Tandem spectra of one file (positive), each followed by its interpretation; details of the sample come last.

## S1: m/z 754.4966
306.2783:100 [C20H36NO+],
320.2574:44 [C20H34NO2+],
613.4802:36 [C39H65O5+],
277.2155:22 [C18H29O2+],
184.0729:19 [C5H15NO4P+],
81.0697:18 [C6H9+],
95.0853:15 [C7H11+],
71.0854:14 [C5H11+],
337.2727:14 [C21H37O3+],
307.2817:13,
99.0802:12 [C6H11O+],
67.0542:12 [C5H7+],
179.1426:11 [C12H19O+],
614.4839:11,
93.0697:9 [C7H9+],
351.2520:9 [C21H35O4+],
109.1010:8 [C8H13+],
135.1165:8 [C10H15+],
121.1009:7,
69.0698:7 [C5H9+],
107.0853:7 [C8H11+],
161.1321:7 [C12H17+],
83.0853:6 [C6H11+],
321.2613:6,
295.2258:6 [C18H31O3+],
147.1165:6 [C11H15+],
79.0541:5 [C6H7+],
105.0696:5 [C8H9+],
149.1321:5 [C11H17+],
119.0852:5 [C9H11+],
222.1846:5 [C14H24NO+],
133.1008:5 [C10H13+],
97.1010:5 [C7H13+],
91.0540:5 [C7H7+],
57.0701:4 [C4H9+],
123.1166:4
ID: Ion formula probably C41H73NO9P+. This scan alone may not settle the call. It comes off at 527 s.

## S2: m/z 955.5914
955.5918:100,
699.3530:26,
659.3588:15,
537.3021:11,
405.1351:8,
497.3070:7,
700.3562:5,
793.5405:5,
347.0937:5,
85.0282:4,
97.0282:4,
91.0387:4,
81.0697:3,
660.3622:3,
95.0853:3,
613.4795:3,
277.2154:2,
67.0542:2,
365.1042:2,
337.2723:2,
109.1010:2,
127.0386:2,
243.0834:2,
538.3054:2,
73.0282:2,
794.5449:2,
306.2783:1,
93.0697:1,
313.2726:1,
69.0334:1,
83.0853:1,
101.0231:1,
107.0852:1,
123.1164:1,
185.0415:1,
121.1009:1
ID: Losses from the precursor: C6H10O5 to 793.5405. By mass alone: 127.0386 C6H7O3+, 109.1010 C8H13+, 97.0282 C5H5O2+, 95.0853 C7H11+, 93.0697 C7H9+, 91.0387 C3H7O3+, 85.0282 C4H5O2+, 81.0697 C6H9+, 73.0282 C3H5O2+, 69.0334 C4H5O+, 67.0542 C5H7+. No confident formula. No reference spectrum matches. It comes off at 527 s.

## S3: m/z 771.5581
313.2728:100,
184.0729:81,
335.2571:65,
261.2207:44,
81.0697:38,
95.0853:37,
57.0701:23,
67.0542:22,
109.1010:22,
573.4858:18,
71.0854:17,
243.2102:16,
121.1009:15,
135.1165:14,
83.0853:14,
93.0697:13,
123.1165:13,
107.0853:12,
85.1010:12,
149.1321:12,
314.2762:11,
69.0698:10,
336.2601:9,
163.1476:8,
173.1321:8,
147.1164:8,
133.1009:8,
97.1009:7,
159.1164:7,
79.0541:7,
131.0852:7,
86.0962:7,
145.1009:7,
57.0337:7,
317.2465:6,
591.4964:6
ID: By mass alone: 173.1321 C13H17+, 163.1476 C12H19+, 159.1164 C12H15+, 149.1321 C11H17+, 147.1164 C11H15+, 145.1009 C11H13+, 135.1165 C10H15+, 133.1009 C10H13+, 131.0852 C10H11+, 123.1165 C9H15+, 109.1010 C8H13+, 107.0853 C8H11+, 97.1009 C7H13+, 95.0853 C7H11+, 93.0697 C7H9+, 86.0962 C5H12N+, 85.1010 C6H13+, 83.0853 C6H11+, 81.0697 C6H9+, 79.0541 C6H7+, 71.0854 C5H11+, 69.0698 C5H9+, 67.0542 C5H7+, 57.0701 C4H9+, 57.0337 C3H5O+. No confident formula. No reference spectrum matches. It comes off at 528 s.

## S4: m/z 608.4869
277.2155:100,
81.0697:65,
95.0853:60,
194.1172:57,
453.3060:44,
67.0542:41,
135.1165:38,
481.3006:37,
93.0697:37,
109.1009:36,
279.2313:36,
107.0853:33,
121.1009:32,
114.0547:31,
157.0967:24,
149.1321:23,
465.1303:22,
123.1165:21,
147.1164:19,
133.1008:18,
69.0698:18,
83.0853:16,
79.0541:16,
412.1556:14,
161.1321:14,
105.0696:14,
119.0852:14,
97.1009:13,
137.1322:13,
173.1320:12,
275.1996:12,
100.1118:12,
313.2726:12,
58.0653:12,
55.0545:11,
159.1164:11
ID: Tentative formulas, best first: C36H66NO6+ (score 0.67, explains 87%). Under C36H66NO6+: fragment formulas: 313.2726 C19H37O3+, 279.2313 C18H31O2+, 277.2155 C18H29O2+, 275.1996 C18H27O2+, 194.1172 C11H16NO2+, 173.1320 C13H17+, 161.1321 C12H17+, 159.1164 C12H15+, 149.1321 C11H17+, 147.1164 C11H15+, 137.1322 C10H17+, 135.1165 C10H15+, 133.1008 C10H13+, 123.1165 C9H15+, 119.0852 C9H11+, 109.1009 C8H13+, 107.0853 C8H11+, 105.0696 C8H9+, 97.1009 C7H13+, 95.0853 C7H11+, 93.0697 C7H9+, 83.0853 C6H11+, 81.0697 C6H9+, 79.0541 C6H7+, 69.0698 C5H9+, 67.0542 C5H7+, 55.0545 C4H7+. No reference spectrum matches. It comes off at 528 s.

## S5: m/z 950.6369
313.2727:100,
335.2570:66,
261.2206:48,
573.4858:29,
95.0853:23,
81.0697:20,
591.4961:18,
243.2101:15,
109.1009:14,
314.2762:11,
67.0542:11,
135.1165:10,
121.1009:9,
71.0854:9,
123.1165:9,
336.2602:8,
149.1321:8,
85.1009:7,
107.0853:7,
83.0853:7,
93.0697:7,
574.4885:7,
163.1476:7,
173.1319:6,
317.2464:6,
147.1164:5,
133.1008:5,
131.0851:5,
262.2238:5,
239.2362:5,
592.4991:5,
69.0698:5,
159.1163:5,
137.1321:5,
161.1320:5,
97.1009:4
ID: By mass alone: 173.1319 C13H17+, 163.1476 C12H19+, 149.1321 C11H17+, 147.1164 C11H15+, 135.1165 C10H15+, 133.1008 C10H13+, 131.0851 C10H11+, 123.1165 C9H15+, 109.1009 C8H13+, 107.0853 C8H11+, 95.0853 C7H11+, 93.0697 C7H9+, 85.1009 C6H13+, 83.0853 C6H11+, 81.0697 C6H9+, 71.0854 C5H11+, 67.0542 C5H7+. No confident formula. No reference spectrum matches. It comes off at 529 s.

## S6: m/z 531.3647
531.3633:100 [precursor],
195.0988:15 [C9H16NaO3+],
119.0853:12 [C9H11+],
81.0697:6 [C6H9+],
251.1248:5 [C12H20NaO4+],
95.0853:4 [C7H11+],
67.0542:4 [C5H7+],
337.2727:4 [C21H37O3+],
109.1009:3 [C8H13+],
74.0963:3,
69.0698:2 [C5H9+],
93.0697:2 [C7H9+],
83.0853:2 [C6H11+],
133.0643:2 [C9H9O+],
107.0854:2 [C8H11+],
121.1009:2,
133.1008:2 [C10H13+],
149.1320:1 [C11H17+],
57.0700:1 [C4H9+],
79.0541:1 [C6H7+],
91.0540:1 [C7H7+],
97.1010:1 [C7H13+],
139.0387:1 [C7H7O3+],
123.1163:1 [C9H15+],
211.0600:1 [C10H11O5+],
135.1165:1 [C10H15+],
359.2534:1,
105.0698:1 [C8H9+],
55.0545:1 [C4H7+],
229.1427:1 [C12H21O4+],
131.0853:1 [C10H11+],
147.1162:1 [C11H15+],
213.0752:1 [C10H13O5+],
196.1016:1,
251.1792:1 [C19H23+],
161.1326:1 [C12H17+]
ID: Ion formula probably C30H52NaO6+. It comes off at 529 s.

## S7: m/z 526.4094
229.1428:100 [C12H21O4+],
337.2726:83 [C21H37O3+],
109.1009:75 [C8H13+],
491.3716:50 [C30H51O5+ loss of H2O + NH3],
133.1008:40 [C10H13+],
67.0542:39 [C5H7+],
173.1168:32 [C9H17O3+],
95.0853:28 [C7H11+],
81.0697:26 [C6H9+],
261.1261:20,
83.0853:14 [C6H11+],
69.0698:13 [C5H9+],
57.0700:11 [C4H9+],
155.1061:10 [C9H15O2+],
97.1009:10 [C7H13+],
338.2758:10,
123.1164:9 [C9H15+],
492.3751:8,
119.0852:8 [C9H11+],
159.0581:8,
91.0540:8 [C7H7+],
93.0696:8 [C7H9+],
71.0854:8 [C5H11+],
283.2623:7 [C18H35O2+],
121.1008:7,
142.0858:7,
285.1323:7 [C14H21O6+],
105.0696:7 [C8H9+],
184.0963:7 [C9H14NO3+],
107.0854:6 [C8H11+],
55.0544:6 [C4H7+],
270.2782:6 [C17H36NO+],
263.2361:6 [C18H31O+],
137.0957:6 [C9H13O+],
230.1462:5,
87.0439:5 [C4H7O2+]
ID: C30H56NO6+; most likely C30H52O6 as [M+NH4]+. No structure assigned. Likely class: Glycerolipids. It comes off at 529 s.

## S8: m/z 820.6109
89.0595:100,
133.0856:68,
57.0700:53 [C4H9+],
177.1120:22,
87.0439:16 [C4H7O2+],
277.2154:15 [C18H29O2+],
147.0801:12 [C10H11O+],
121.0645:12 [C8H9O+],
389.3402:11 [C26H45O2+],
104.1067:10,
691.4597:10 [C36H67O12+],
184.0729:10,
165.0906:10 [C10H13O2+],
820.6179:9 [precursor],
149.0957:7 [C10H13O+],
131.0700:7 [C6H11O3+],
259.2050:6 [C18H27O+],
233.1893:6 [C16H25O+],
261.2205:5 [C18H29O+],
130.0859:5,
86.0962:5,
209.1167:5 [C12H17O3+],
135.0801:5 [C9H11O+],
637.4769:5,
175.0964:4 [C8H15O4+],
163.1114:4 [C11H15O+],
177.1271:4 [C12H17O+],
146.9813:4,
221.1369:4,
289.2519:4,
321.2413:3,
803.5873:3,
193.1218:3,
119.0487:3,
134.0889:2,
191.1061:2
ID: C44H86NO12+; most likely C44H82O12 as [M+NH4]+. No structure assigned. It comes off at 530 s.
Candidates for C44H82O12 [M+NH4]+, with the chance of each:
- CC(C)(C)CC(C)(C)c1ccc(OCCOCCOCCOCCOCCOCCOCCOCCOCCOCCOCCO)c(C(C)(C)CC(C)(C)C)c1 (in silico) 0.10
- something else 0.90

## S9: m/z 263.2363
263.2363:100 [precursor],
95.0853:67 [C7H11+],
81.0697:65 [C6H9+],
109.1009:47 [C8H13+],
245.2258:46 [C18H29+ loss of H2O],
67.0542:41 [C5H7+],
123.1165:26 [C9H15+],
121.1009:20,
133.1009:18 [C10H13+],
93.0697:16 [C7H9+],
161.1320:15 [C12H17+],
135.1165:15 [C10H15+],
147.1164:15 [C11H15+],
149.1321:15 [C11H17+],
83.0853:15 [C6H11+],
107.0853:14 [C8H11+],
175.1477:12 [C13H19+ loss of C5H12O],
163.1477:12 [C12H19+],
69.0698:12 [C5H9+],
119.0852:11 [C9H11+],
137.1322:11 [C10H17+],
57.0700:11 [C4H9+],
165.1634:9 [C12H21+ loss of C6H10O],
105.0697:8 [C8H9+],
79.0540:8 [C6H7+],
91.0540:8 [C7H7+],
71.0854:8 [C5H11+],
97.1010:7 [C7H13+],
151.1475:7 [C11H19+],
189.1635:7 [C14H21+ loss of C4H10O],
99.0802:6 [C6H11O+],
55.0544:6 [C4H7+],
97.0646:5 [C6H9O+],
246.2290:5,
179.1790:5 [C13H23+ loss of C5H8O],
124.0390:5
ID: Composition C18H31O+; not identified further. It comes off at 530 s.

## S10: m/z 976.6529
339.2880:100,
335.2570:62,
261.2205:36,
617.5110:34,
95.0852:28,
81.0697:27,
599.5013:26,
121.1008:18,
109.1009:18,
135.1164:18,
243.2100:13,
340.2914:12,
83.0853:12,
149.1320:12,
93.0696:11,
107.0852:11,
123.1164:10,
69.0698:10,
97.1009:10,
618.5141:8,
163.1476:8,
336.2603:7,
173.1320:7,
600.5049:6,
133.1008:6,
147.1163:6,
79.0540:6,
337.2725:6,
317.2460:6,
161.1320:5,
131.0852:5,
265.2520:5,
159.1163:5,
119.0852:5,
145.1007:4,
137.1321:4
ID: By mass alone: 173.1320 C13H17+, 163.1476 C12H19+, 161.1320 C12H17+, 159.1163 C12H15+, 149.1320 C11H17+, 147.1163 C11H15+, 135.1164 C10H15+, 133.1008 C10H13+, 131.0852 C10H11+, 123.1164 C9H15+, 119.0852 C9H11+, 109.1009 C8H13+, 107.0852 C8H11+, 97.1009 C7H13+, 95.0852 C7H11+, 93.0696 C7H9+, 83.0853 C6H11+, 81.0697 C6H9+, 79.0540 C6H7+, 69.0698 C5H9+. No confident formula. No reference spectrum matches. It comes off at 531 s.

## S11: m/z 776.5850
89.0595:100,
133.0856:74,
57.0700:56 [C4H9+],
177.1120:24,
277.2153:19 [C18H29O2+],
647.4344:17 [C34H63O11+],
121.0645:15 [C8H9O+],
87.0439:14 [C4H7O2+],
147.0800:12 [C10H11O+],
389.3401:12 [C26H45O2+],
165.0906:11 [C10H13O2+],
776.5877:10 [precursor],
149.0957:8 [C10H13O+],
233.1894:6 [C16H25O+],
131.0700:6 [C6H11O3+],
259.2048:6 [C18H27O+],
209.1166:6 [C12H17O3+],
535.3100:5 [C26H47O11+],
135.0800:5 [C9H11O+],
261.2204:5 [C18H29O+],
163.1113:5 [C11H15O+],
177.1270:4 [C12H17O+],
221.1373:4,
321.2412:4 [C20H33O3+],
306.2784:4 [C20H36NO+],
759.5593:4 [C42H79O11+ loss of NH3],
175.0962:4 [C8H15O4+],
648.4380:4,
130.0859:4,
289.2519:4,
184.0731:3,
119.0489:3,
191.1061:3,
283.1741:3,
275.2366:2,
90.0628:2
ID: C42H82NO11+; most likely C42H78O11 as [M+NH4]+. No structure assigned. It comes off at 532 s.

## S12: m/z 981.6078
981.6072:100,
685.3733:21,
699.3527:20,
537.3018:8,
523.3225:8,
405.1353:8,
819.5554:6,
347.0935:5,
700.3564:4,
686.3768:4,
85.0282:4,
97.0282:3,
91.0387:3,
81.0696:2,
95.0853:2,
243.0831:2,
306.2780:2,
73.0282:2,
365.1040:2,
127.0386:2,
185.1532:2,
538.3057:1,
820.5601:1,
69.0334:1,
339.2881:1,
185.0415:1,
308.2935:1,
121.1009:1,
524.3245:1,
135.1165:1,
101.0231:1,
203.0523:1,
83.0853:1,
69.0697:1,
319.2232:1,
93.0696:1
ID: Losses from the precursor: C6H10O5 to 819.5554. By mass alone: 127.0386 C6H7O3+, 97.0282 C5H5O2+, 95.0853 C7H11+, 91.0387 C3H7O3+, 85.0282 C4H5O2+, 81.0696 C6H9+, 73.0282 C3H5O2+, 69.0334 C4H5O+. No confident formula. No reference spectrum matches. It comes off at 532 s.

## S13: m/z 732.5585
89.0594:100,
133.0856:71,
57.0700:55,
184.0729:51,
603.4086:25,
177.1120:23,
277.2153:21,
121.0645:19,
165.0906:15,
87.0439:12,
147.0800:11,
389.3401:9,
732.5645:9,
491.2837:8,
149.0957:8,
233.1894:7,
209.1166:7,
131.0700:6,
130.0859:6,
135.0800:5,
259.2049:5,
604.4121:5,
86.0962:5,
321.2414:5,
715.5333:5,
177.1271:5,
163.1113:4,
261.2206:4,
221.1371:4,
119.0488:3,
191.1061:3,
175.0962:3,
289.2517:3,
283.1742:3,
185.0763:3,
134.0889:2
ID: Tentative formulas, best first: C40H78NO10+ (score 0.69, explains 100%). Under C40H78NO10+: peaks explained: 715.5333 C40H75O10+, 603.4086 C32H59O10+, 491.2837 C24H43O10+, 389.3401 C26H45O2+, 321.2414 C20H33O3+, 277.2153 C18H29O2+, 261.2206 C18H29O+, 259.2049 C18H27O+, 233.1894 C16H25O+, 209.1166 C12H17O3+, 177.1271 C12H17O+, 165.0906 C10H13O2+, 163.1113 C11H15O+, 149.0957 C10H13O+, 147.0800 C10H11O+, 135.0800 C9H11O+, 131.0700 C6H11O3+, 121.0645 C8H9O+, 87.0439 C4H7O2+, 57.0700 C4H9+. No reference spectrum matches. It comes off at 532 s.

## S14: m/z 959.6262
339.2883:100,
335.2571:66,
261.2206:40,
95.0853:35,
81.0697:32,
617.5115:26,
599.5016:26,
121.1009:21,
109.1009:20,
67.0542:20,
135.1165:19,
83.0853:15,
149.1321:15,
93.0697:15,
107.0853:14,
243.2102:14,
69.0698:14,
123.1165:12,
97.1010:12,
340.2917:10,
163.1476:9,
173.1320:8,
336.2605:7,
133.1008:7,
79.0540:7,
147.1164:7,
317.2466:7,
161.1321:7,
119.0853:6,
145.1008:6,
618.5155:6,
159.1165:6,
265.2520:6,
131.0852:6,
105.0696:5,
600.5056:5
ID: By mass alone: 173.1320 C13H17+, 163.1476 C12H19+, 161.1321 C12H17+, 159.1165 C12H15+, 149.1321 C11H17+, 147.1164 C11H15+, 145.1008 C11H13+, 135.1165 C10H15+, 133.1008 C10H13+, 131.0852 C10H11+, 123.1165 C9H15+, 119.0853 C9H11+, 109.1009 C8H13+, 107.0853 C8H11+, 105.0696 C8H9+, 97.1010 C7H13+, 95.0853 C7H11+, 93.0697 C7H9+, 83.0853 C6H11+, 81.0697 C6H9+, 79.0540 C6H7+, 69.0698 C5H9+, 67.0542 C5H7+. No confident formula. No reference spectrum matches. It comes off at 532 s.

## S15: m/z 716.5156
306.2781:100 [C20H36NO+],
575.5011:40 [C35H65N3O3+•],
313.2726:23 [C19H37O3+],
282.2782:17 [C18H36NO+],
95.0840:16,
57.0691:15 [C4H9+],
81.0685:15,
89.0582:14,
307.2816:12,
133.0856:10,
576.5044:10,
109.0995:9,
67.0531:9 [C5H7+],
71.0843:9,
83.0841:7,
85.0997:6,
69.0687:6 [C5H9+],
123.1164:5 [C9H15+],
337.2727:5 [C21H37O3+],
97.0996:5,
277.2156:4 [C18H29O2+],
93.0684:4,
121.1007:4,
57.0722:3,
177.1102:3,
559.3810:3,
121.0643:3,
314.2764:3,
165.0904:3,
135.1164:3,
55.0535:3,
107.0839:3,
137.1320:3,
79.0529:2,
239.2359:2,
133.1005:2
ID: Ion formula probably C36H70N5O9+. This ion alone may not settle the call. It comes off at 536 s.

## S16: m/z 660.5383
313.2726:100 [C19H37O3+],
229.1427:42 [C12H21O4+],
507.4027:34,
467.3714:29,
109.1009:29 [C8H13+],
81.0697:22 [C6H9+],
95.0853:22 [C7H11+],
269.1740:21 [C15H25O4+],
227.1271:20 [C12H19O4+],
67.0542:20 [C5H7+],
71.0854:20 [C5H11+],
57.0700:17 [C4H9+],
277.2154:16 [C18H29O2+],
83.0853:14 [C6H11+],
351.2520:13 [C21H35O4+],
173.1169:12 [C9H17O3+],
85.1009:10 [C6H13+],
93.0697:10 [C7H9+],
314.2762:10,
589.4803:10 [C37H65O5+ loss of H9NO3],
184.0729:9,
149.1321:9 [C11H17+],
97.1010:8 [C7H13+],
69.0698:8 [C5H9+],
369.2620:8,
107.0852:8 [C8H11+],
99.0802:7 [C6H11O+],
607.4916:7 [C37H67O6+ loss of 2 H2O + NH3],
121.1009:6,
125.0958:6 [C8H13O+],
123.1165:6 [C9H15+],
135.1165:6 [C10H15+],
468.3748:5,
508.4069:5,
239.2363:5 [C16H31O+],
133.1008:5 [C10H13+]
ID: Ion formula probably C37H74NO8+. It comes off at 536 s.

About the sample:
Species: Alternaria
Acquired on: Q Exactive
This injection: extract: ethyl acetate; time: 3 weeks; method: C18 reverse phase, positive ESI, Q Exactive; material: fungal culture extract
Title: Chemical and Genetic Fungal Diversity
Accession: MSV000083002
